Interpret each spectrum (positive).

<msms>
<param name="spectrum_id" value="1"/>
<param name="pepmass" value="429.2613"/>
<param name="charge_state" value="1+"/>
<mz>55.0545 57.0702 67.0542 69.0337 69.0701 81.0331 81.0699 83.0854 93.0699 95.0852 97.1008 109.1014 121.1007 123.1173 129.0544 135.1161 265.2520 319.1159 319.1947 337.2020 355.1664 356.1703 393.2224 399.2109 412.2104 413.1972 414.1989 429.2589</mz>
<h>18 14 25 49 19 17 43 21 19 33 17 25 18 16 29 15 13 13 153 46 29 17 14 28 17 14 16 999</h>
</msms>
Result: By mass alone: 129.0544 C6H9O3+, 123.1173 C9H15+, 109.1014 C8H13+, 97.1008 C7H13+, 95.0852 C7H11+, 93.0699 C7H9+, 83.0854 C6H11+, 81.0699 C6H9+, 69.0701 C5H9+, 69.0337 C4H5O+, 67.0542 C5H7+, 57.0702 C4H9+, 55.0545 C4H7+. Formula: undetermined. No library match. It comes off at 16.0 min. Collision energy 32.

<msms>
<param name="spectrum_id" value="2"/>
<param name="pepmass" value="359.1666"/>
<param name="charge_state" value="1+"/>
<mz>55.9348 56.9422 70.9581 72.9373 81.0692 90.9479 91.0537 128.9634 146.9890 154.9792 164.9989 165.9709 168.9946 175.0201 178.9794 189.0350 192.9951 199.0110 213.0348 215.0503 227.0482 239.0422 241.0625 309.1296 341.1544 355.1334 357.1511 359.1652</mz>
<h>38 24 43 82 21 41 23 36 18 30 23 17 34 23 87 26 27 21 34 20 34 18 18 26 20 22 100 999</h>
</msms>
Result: Likely iron adduct ion: FeC17H34NOCl+. Estimated probability 0.67. It comes off at 16.0 min. Collision energy 32.

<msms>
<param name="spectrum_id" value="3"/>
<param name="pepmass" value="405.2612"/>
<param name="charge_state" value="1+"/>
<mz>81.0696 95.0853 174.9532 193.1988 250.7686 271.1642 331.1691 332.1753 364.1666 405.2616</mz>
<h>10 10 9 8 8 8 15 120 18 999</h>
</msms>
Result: Composition C22H38NaO5+; not identified further. Another ion of the same compound would help confirm this. It comes off at 16.0 min. Collision energy 32.

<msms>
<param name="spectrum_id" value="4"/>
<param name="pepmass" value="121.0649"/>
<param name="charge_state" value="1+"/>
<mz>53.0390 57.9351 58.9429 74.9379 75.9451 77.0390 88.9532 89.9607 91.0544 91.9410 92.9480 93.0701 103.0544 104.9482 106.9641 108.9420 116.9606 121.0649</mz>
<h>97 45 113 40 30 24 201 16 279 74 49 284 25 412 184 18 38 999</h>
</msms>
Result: Best ion formula, uncertain: C8H9O+. The spectrum may be mixed. It comes off at 16.0 min. Collision energy 32.

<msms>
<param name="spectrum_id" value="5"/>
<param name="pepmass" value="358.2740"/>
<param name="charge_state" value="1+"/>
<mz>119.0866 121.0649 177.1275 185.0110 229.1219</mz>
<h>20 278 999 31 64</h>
<assignment>"" "C8H9O+" "C12H17O+ from *Cc1cc(C)cc(C(C)(C)C)c1O" "" "C15H17O2+"</assignment>
</msms>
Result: Likely 2,2`-Methylenebis(6-tert-butyl-p-cresol), Cc1cc(Cc2cc(C)cc(C(C)(C)C)c2O)c(O)c(C(C)(C)C)c1 (C23H32O2, [M+NH4]+). Class: Benzene and substituted derivatives. Estimated probability 0.75. It comes off at 16.0 min. Collision energy 32.
Structure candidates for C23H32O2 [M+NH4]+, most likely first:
- 2,2`-Methylenebis(6-tert-butyl-p-cresol), Cc1cc(Cc2cc(C)cc(C(C)(C)C)c2O)c(O)c(C(C)(C)C)c1 75%
- not listed 25%

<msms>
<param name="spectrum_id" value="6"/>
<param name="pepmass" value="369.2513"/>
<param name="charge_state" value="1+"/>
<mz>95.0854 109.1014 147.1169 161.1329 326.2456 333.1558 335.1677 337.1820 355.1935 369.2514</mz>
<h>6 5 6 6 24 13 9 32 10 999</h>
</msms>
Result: Best ion formula, uncertain: C21H34N2NaO2+. Another ion of the same compound would help confirm this. It comes off at 16.0 min. Collision energy 32.

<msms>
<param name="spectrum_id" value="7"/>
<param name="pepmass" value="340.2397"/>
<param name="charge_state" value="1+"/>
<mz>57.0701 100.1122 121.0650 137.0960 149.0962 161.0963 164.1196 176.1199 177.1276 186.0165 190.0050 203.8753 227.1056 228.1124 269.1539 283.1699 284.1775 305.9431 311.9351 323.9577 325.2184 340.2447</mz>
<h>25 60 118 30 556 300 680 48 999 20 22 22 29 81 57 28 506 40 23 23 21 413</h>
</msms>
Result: Losses from the precursor: C4H8 to 284.1775. By mass alone: 149.0962 C10H13O+, 121.0650 C8H9O+, 100.1122 C6H14N+. Formula: undetermined. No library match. It comes off at 16.0 min. Collision energy 32.

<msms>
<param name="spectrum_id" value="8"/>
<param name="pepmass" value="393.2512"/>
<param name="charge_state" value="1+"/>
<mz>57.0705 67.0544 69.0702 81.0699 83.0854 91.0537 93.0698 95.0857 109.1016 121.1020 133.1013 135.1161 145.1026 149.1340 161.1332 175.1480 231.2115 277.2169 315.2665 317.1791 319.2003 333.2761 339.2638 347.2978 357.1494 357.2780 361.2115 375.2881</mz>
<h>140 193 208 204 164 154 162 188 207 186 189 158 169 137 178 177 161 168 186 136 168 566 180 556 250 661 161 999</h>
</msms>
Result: By mass alone: 133.1013 C10H13+, 109.1016 C8H13+, 95.0857 C7H11+, 93.0698 C7H9+, 83.0854 C6H11+, 81.0699 C6H9+, 69.0702 C5H9+, 67.0544 C5H7+, 57.0705 C4H9+. Formula: undetermined. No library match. It comes off at 16.0 min. Collision energy 32.

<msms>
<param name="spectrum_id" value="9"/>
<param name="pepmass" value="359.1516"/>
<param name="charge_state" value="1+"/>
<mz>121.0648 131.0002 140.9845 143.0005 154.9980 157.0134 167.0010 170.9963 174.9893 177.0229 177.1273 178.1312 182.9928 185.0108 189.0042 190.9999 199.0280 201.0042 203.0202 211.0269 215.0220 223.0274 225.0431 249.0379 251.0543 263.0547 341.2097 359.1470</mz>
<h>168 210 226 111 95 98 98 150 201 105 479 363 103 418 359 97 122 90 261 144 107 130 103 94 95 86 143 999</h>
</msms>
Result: Likely metal adduct ion. Estimated probability 0.81. The spectrum may be mixed. It comes off at 16.0 min. Collision energy 32.

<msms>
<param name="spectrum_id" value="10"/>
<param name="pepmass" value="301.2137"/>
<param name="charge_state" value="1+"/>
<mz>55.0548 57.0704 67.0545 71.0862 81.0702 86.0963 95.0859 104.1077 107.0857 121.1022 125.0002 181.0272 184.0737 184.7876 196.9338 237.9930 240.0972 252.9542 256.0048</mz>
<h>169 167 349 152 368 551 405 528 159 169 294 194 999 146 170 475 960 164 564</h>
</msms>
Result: By mass alone: 107.0857 C8H11+, 95.0859 C7H11+, 86.0963 C5H12N+, 81.0702 C6H9+, 71.0862 C5H11+, 67.0545 C5H7+, 57.0704 C4H9+, 55.0548 C4H7+. Formula: undetermined. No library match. It comes off at 16.0 min. Collision energy 32.

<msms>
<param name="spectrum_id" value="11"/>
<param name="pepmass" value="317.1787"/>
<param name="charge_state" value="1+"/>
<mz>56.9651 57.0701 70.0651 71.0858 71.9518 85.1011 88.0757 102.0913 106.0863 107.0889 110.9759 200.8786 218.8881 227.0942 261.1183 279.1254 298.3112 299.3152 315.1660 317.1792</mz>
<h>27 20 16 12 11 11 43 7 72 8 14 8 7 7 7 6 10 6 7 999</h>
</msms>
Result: By mass alone: 106.0863 C4H12NO2+, 102.0913 C5H12NO+, 88.0757 C4H10NO+, 85.1011 C6H13+, 71.0858 C5H11+, 70.0651 C4H8N+, 57.0701 C4H9+. Formula: undetermined. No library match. It comes off at 16.0 min. Collision energy 32.

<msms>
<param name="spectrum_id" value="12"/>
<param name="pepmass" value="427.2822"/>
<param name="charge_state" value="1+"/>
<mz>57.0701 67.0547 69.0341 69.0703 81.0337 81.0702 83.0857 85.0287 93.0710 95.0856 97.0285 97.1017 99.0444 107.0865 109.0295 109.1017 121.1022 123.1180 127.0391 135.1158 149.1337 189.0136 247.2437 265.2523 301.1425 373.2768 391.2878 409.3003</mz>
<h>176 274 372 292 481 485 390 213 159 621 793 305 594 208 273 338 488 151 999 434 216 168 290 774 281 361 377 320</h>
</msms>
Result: By mass alone: 127.0391 C6H7O3+, 109.1017 C8H13+, 99.0444 C5H7O2+, 97.1017 C7H13+, 97.0285 C5H5O2+, 95.0856 C7H11+, 85.0287 C4H5O2+, 83.0857 C6H11+, 81.0702 C6H9+, 81.0337 C5H5O+, 69.0703 C5H9+, 69.0341 C4H5O+, 67.0547 C5H7+, 57.0701 C4H9+. Formula candidates: C25H40NaO4+, score 0.20. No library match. The spectrum may be mixed. It comes off at 16.0 min. Collision energy 32.

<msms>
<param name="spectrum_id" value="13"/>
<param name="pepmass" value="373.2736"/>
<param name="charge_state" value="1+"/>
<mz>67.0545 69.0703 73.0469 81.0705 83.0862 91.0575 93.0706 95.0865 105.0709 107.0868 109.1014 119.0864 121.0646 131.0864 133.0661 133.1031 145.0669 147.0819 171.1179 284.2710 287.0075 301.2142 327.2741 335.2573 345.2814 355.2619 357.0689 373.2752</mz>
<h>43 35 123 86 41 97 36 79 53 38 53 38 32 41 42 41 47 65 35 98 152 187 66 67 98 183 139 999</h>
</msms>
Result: Composition C24H37O3+; not identified further. It comes off at 16.0 min. Collision energy 32.

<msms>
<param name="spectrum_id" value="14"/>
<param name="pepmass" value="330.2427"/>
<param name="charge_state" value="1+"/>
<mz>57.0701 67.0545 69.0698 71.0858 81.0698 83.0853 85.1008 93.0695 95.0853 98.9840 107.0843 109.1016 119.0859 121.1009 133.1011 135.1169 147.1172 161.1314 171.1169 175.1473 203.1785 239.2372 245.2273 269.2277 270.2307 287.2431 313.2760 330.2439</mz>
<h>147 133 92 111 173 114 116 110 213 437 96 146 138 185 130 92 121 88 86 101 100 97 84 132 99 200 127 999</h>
<assignment>"C4H9+" "C5H7+" "C5H9+" "C5H11+" "C6H9+" "C6H11+" "C6H13+" "C7H9+" "C7H11+" "" "" "C8H13+" "C9H11+" "C9H13+" "C10H13+" "C10H15+" "C11H15+" "" "C13H15+" "C13H19+" "" "" "C18H29+ (loss of C3H3NO2)" "" "" "" "" "C21H32NO2+ precursor"</assignment>
</msms>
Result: Best ion formula, uncertain: C21H32NO2+. Another ion of the same compound would help confirm this. Estimated probability 0.79. It comes off at 16.0 min. Collision energy 32.

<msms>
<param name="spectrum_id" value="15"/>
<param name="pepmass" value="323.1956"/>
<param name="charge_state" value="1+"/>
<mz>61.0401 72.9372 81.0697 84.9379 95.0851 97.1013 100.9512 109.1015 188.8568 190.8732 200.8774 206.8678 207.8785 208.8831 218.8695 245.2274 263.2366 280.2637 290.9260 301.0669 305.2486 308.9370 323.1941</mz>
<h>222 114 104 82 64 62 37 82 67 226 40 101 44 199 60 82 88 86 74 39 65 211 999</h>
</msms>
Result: By mass alone: 109.1015 C8H13+, 97.1013 C7H13+, 95.0851 C7H11+, 81.0697 C6H9+. Formula: undetermined. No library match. The spectrum may be mixed. It comes off at 16.0 min. Collision energy 32.

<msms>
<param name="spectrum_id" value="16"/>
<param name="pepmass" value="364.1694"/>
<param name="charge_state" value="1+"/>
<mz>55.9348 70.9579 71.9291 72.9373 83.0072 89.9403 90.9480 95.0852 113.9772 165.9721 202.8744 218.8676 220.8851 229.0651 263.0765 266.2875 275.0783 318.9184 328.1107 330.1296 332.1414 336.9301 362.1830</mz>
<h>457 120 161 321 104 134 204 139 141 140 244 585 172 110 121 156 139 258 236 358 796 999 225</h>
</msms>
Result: Likely iron adduct ion: FeC16H35NO2Cl+. Estimated probability 0.62. The spectrum may be mixed. It comes off at 16.0 min. Collision energy 32.

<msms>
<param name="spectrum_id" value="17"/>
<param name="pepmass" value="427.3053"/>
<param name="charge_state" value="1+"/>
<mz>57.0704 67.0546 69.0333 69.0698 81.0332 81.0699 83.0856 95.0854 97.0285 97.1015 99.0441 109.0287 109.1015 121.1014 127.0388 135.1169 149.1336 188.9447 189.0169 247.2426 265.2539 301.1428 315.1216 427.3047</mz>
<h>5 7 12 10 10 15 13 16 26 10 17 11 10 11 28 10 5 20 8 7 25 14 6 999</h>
<assignment>"C4H9+" "C5H7+" "C4H5O+" "C5H9+" "C5H5O+" "C6H9+" "C6H11+" "C7H11+" "C5H5O2+" "C7H13+" "C5H7O2+" "C6H5O2+" "C8H13+" "C9H13+" "C6H7O3+" "C10H15+" "" "" "" "C18H31+" "" "" "" "C24H43O6+ precursor"</assignment>
</msms>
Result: Composition C24H43O6+; not identified further. A better scan would help confirm this. Estimated probability 0.97. It comes off at 16.0 min. Collision energy 32.

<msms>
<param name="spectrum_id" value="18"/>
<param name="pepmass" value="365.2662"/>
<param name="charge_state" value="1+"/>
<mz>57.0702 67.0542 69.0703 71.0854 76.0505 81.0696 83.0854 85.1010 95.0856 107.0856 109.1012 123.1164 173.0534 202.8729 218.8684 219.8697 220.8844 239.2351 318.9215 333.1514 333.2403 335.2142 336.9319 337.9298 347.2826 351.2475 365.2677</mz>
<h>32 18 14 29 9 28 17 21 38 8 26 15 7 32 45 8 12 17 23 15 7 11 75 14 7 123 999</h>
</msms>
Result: Composition C20H38NaO4+; not identified further. Another ion of the same compound would help confirm this. It comes off at 16.1 min. Collision energy 32.

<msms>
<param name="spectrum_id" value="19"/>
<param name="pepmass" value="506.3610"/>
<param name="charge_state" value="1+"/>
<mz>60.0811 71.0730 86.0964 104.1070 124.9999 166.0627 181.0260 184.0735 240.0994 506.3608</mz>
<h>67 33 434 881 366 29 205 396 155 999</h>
<assignment>"C3H10N+" "" "C5H12N+" "C5H14NO+" "C2H6O4P+" "" "C5H10O5P+" "C5H15NO4P+" "C8H19NO5P+" "C26H53NO6P+ precursor"</assignment>
</msms>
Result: A weak lead: LPC O-18:2, C26H52NO6P, [M+H]+. Estimated probability 0.50. It comes off at 16.1 min. Collision energy 32.

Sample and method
Source: Homo sapiens
Mass spectrometer: Thermo Q Exactive HF-X Orbitrap
Preparation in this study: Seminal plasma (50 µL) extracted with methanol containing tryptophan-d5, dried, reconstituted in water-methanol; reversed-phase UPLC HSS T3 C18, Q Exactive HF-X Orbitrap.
This injection: material: NIST SRM 1950 blood plasma; run type: standard; chromatography: Reversed phase; Acquity UPLC HSS T3 C18 (100 x 2.1mm, 1.8um)
Title: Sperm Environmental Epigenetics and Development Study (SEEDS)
